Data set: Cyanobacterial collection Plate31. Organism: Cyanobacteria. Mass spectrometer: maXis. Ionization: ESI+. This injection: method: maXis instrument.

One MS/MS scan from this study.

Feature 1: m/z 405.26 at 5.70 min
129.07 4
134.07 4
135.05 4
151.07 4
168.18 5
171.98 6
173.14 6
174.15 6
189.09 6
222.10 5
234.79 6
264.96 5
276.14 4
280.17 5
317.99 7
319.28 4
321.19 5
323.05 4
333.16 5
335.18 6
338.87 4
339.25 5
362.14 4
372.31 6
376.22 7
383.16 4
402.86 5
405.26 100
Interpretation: Best ion formula, uncertain: C22H38NaO5+. Another ion of the same compound would help confirm this.
